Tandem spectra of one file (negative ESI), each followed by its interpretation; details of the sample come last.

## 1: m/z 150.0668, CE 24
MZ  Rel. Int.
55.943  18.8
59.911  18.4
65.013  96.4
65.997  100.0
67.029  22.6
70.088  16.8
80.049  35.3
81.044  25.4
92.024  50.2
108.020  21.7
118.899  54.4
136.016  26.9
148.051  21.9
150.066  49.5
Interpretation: Mass differences fit C3H6 to 108.020. Eluted at 35 s.

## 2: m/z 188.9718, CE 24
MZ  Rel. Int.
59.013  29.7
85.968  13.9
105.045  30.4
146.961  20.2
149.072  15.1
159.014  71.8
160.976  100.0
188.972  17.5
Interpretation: Mass differences fit CO to 160.976, C2H2O to 146.961. Eluted at 36 s.

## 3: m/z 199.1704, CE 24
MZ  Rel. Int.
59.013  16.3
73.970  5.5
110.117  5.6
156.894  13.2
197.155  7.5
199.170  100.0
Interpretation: Tentative composition C12H23O2-. Eluted at 37 s.

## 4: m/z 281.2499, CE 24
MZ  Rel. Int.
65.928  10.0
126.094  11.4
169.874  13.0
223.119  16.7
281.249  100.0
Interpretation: Tentative composition C18H33O2-. This scan alone may not settle the call. Eluted at 38 s.

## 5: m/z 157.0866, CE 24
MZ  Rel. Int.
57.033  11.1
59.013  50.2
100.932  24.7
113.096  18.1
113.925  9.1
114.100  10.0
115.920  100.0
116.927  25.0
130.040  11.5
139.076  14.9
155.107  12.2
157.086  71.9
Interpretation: Not annotated. The spectrum may be mixed. Eluted at 38 s.

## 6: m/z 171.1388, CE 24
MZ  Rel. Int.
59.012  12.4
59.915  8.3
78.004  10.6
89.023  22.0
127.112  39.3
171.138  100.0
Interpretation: Composition C10H19O2-; not identified further. This scan alone may not settle the call. The spectrum may be mixed. Eluted at 38 s.

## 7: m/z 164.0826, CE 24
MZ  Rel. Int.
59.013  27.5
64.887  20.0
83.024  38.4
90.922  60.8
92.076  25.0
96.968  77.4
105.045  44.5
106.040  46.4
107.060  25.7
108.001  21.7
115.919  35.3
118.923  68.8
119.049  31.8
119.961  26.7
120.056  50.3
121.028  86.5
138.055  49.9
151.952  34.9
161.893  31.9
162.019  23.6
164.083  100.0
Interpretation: No confident match or formula. Eluted at 38 s.

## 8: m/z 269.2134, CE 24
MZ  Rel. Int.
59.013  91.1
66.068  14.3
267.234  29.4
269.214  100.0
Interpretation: Tentative composition C16H29O3-. This scan alone may not settle the call. The spectrum may be mixed. Eluted at 38 s.
Peak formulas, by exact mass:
- 269.214 = C16H29O3- (precursor)
- 59.013 = C2H3O2-

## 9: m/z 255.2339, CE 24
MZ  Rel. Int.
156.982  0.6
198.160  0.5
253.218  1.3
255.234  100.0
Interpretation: Tentative composition C16H31O2-. Eluted at 41 s.

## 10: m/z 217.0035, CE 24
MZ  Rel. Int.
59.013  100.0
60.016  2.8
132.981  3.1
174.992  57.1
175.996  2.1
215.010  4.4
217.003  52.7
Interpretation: Mass differences fit C2H2O to 174.992. Eluted at 42 s.

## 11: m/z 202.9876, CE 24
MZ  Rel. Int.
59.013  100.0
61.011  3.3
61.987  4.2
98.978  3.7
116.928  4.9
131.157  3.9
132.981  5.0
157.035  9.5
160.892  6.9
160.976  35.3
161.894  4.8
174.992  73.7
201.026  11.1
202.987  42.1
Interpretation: Mass differences fit CO to 174.992. Eluted at 43 s.

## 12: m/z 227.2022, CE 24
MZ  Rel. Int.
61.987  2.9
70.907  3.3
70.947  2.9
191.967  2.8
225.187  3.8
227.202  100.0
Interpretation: Composition C14H27O2-; not identified further. Eluted at 44 s.

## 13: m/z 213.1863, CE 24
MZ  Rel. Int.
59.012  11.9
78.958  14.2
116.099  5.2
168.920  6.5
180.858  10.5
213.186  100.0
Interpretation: Tentative composition C13H25O2-. This scan alone may not settle the call. Eluted at 44 s.

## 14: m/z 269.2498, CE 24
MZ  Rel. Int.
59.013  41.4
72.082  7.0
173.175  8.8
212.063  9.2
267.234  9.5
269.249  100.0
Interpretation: Composition C17H33O2-; not identified further. This scan alone may not settle the call. The spectrum may be mixed. Eluted at 45 s.
Peak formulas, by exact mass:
- 269.249 = C17H33O2- (precursor)
- 59.013 = C2H3O2-

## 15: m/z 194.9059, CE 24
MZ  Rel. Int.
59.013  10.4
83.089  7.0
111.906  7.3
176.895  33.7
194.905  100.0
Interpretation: Reads as inorganic or metal-containing ion. This scan alone may not settle the call. Eluted at 45 s.

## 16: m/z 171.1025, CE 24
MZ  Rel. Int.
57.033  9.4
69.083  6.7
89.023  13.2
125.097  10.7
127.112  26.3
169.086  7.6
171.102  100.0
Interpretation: Tentative composition C9H15O3-. The spectrum may be mixed. Eluted at 45 s.
Peak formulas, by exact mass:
- 171.102 = C9H15O3- (precursor)
- 127.112 = C8H15O- loss of CO2
- 125.097 = C8H13O- loss of CH2O2
- 57.033 = C3H5O-

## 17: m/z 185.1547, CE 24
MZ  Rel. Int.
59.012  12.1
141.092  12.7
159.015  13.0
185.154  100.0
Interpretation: Tentative composition C11H21O2-. This scan alone may not settle the call. The spectrum may be mixed. Eluted at 46 s.

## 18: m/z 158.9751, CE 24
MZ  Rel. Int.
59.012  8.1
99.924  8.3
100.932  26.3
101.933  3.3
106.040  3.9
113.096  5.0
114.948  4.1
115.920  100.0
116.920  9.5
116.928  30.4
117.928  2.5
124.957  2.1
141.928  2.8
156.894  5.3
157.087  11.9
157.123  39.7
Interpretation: Reads as inorganic or metal-containing ion. Eluted at 47 s.

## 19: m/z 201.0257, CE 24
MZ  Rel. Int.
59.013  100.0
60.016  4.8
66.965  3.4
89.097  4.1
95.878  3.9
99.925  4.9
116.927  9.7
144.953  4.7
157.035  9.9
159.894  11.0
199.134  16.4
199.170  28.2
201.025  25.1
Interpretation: Formula candidates: C5H5N4O5-, score 0.12. Eluted at 48 s.

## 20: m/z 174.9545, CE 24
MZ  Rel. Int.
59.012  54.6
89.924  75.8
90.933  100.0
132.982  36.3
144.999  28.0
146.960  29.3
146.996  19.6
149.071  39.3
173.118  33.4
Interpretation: Reads as inorganic or metal-containing ion. This scan alone may not settle the call. Eluted at 48 s.

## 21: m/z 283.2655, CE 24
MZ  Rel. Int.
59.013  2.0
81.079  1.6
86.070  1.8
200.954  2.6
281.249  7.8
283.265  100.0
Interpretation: Tentative composition C18H35O2-. Eluted at 54 s.

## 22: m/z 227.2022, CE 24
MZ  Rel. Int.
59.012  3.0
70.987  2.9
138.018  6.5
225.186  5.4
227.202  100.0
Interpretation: Tentative composition C14H27O2-. Eluted at 55 s.

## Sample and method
Organism or sample type: Homo sapiens
Acquired on: Thermo Q Exactive Orbitrap
Material: cultured cells
Genotype: IFITM3 overexpression
Strain: K562
Run details: group: K562 Oe-IFITM3; chromatography: Reversed phase; ACQUITY UPLC HSS T3 (150 x 2.1mm,1.8um)
Project: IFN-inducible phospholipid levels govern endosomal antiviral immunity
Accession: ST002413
